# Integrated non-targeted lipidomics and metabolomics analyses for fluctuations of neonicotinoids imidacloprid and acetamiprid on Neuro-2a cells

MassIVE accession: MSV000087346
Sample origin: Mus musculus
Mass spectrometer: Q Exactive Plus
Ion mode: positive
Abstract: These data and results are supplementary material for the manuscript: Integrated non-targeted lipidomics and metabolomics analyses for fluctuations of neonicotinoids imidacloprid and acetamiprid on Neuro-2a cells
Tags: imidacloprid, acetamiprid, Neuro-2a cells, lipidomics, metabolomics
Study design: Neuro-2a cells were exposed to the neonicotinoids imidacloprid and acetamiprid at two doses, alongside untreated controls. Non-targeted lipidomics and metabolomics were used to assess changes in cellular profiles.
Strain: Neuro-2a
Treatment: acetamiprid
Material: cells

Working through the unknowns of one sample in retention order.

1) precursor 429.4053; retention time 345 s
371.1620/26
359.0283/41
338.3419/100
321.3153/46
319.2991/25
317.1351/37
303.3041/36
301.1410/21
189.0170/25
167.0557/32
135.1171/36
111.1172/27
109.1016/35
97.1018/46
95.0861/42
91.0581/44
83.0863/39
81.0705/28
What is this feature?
Tentative composition C25H53N2O3+. This scan alone may not settle the call.
Assigned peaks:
  338.3419 C22H44NO+ (C3H9NO2 lost)
  321.3153 C22H41O+
  319.2991 C22H39O+
  135.1171 C10H15+
  111.1172 C8H15+
  109.1016 C8H13+
  97.1018 C7H13+
  95.0861 C7H11+
  83.0863 C6H11+
  81.0705 C6H9+

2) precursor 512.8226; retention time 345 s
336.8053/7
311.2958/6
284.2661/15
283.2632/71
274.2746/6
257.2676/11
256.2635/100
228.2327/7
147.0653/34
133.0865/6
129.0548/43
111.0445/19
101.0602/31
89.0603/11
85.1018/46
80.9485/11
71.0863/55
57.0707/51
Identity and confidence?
Small ions: 133.0865 C6H13O3+, 111.0445 C6H7O2+, 101.0602 C5H9O2+, 89.0603 C4H9O2+, 85.1018 C6H13+, 71.0863 C5H11+, 57.0707 C4H9+. No formula scored well. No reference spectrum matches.

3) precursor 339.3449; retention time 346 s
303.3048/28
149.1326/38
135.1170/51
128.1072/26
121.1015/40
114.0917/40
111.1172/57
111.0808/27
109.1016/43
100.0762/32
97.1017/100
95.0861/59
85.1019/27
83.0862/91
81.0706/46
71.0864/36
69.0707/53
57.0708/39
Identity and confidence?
Likely the lipid FA 22:1 amide (C22H43NO, [M+H]+). What was isolated is the M+1 isotope of that ion.

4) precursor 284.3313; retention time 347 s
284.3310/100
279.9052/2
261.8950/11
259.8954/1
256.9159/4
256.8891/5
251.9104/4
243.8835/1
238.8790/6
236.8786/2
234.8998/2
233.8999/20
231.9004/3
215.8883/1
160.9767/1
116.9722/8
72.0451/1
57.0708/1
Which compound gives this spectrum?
Likely inorganic or metal-containing ion.

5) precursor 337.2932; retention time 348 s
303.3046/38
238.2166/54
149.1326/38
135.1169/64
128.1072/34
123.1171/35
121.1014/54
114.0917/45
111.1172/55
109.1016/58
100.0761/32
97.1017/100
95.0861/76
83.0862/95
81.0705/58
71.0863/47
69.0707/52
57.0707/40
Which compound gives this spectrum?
Small ions: 149.1326 C11H17+, 135.1169 C10H15+, 123.1171 C9H15+, 121.1014 C9H13+, 111.1172 C8H15+, 109.1016 C8H13+, 100.0761 C5H10NO+, 97.1017 C7H13+, 95.0861 C7H11+, 83.0862 C6H11+, 81.0705 C6H9+, 71.0863 C5H11+, 69.0707 C5H9+, 57.0707 C4H9+. No formula scored well. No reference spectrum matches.

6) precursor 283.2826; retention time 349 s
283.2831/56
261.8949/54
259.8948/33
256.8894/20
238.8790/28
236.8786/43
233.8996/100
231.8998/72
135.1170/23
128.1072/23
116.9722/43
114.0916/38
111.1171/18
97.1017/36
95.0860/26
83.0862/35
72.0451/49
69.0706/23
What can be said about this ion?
Tentative composition C18H36NO+. What was isolated is the M+1 isotope of that ion.

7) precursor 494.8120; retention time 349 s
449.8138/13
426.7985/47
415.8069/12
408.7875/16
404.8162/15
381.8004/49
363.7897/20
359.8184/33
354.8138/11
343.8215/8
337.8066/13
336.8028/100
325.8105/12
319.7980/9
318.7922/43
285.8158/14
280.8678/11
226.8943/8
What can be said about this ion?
Likely inorganic or metal-containing ion.

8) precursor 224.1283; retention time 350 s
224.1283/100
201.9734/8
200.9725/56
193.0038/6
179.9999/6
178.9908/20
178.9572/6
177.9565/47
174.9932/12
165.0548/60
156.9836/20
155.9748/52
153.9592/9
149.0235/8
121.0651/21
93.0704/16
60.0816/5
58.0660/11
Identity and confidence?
Tentative composition C12H18NO3+.

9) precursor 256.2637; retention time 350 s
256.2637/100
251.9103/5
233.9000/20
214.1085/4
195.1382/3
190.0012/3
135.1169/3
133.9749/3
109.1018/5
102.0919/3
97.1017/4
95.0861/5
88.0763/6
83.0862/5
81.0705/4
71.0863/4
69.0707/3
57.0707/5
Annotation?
Ion formula C16H34NO+; adduct and structure open.
Assigned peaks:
  256.2637 C16H34NO+ (precursor)
  135.1169 C10H15+
  109.1018 C8H13+
  102.0919 C5H12NO+
  97.1017 C7H13+
  95.0861 C7H11+
  88.0763 C4H10NO+
  83.0862 C6H11+
  81.0705 C6H9+
  71.0863 C5H11+
  69.0707 C5H9+
  57.0707 C4H9+

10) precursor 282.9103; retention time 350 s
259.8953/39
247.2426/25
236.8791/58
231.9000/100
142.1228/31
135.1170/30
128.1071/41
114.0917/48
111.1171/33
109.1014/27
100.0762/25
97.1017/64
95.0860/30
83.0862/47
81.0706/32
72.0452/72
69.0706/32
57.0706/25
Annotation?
Likely inorganic or metal-containing ion. This scan alone may not settle the call.

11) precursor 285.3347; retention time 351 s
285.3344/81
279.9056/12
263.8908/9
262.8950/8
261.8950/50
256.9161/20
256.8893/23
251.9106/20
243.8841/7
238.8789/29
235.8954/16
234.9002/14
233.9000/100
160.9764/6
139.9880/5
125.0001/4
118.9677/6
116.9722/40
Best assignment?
Likely inorganic or metal-containing ion.

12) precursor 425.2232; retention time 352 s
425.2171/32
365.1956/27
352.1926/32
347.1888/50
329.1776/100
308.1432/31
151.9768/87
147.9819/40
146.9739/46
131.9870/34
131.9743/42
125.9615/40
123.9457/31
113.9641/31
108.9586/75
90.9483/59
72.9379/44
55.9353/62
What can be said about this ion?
No formula scored well. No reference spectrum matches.

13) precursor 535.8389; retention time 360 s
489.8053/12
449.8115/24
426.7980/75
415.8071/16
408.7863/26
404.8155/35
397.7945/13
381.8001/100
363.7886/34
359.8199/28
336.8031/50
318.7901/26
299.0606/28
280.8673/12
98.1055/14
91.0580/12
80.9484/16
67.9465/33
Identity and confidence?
Likely inorganic or metal-containing ion.

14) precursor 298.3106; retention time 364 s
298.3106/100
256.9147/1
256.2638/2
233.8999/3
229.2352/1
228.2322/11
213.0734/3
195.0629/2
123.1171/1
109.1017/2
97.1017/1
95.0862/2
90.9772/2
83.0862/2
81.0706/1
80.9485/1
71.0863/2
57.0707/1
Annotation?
Ion C19H40NO+, likely [M+H]+ of C19H39NO; structure open.
Assigned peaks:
  298.3106 C19H40NO+ (precursor)
  256.2638 C16H34NO+ (C3H6 lost)
  228.2322 C14H30NO+ (C5H10 lost)
  123.1171 C9H15+
  109.1017 C8H13+
  97.1017 C7H13+
  95.0862 C7H11+
  83.0862 C6H11+
  81.0706 C6H9+
  71.0863 C5H11+
  57.0707 C4H9+

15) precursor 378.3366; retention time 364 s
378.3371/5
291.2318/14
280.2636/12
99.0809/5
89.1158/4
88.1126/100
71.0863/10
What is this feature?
Ion C24H44NO2+, likely [M+H]+ of C24H43NO2; structure open. Likely class: Fatty Acyls.
Assigned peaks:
  378.3371 C24H44NO2+ (precursor)
  291.2318 C19H31O2+ (C5H13N lost)
  280.2636 C18H34NO+ (C6H10O lost)
  99.0809 C6H11O+
  88.1126 C5H14N+
  71.0863 C5H11+
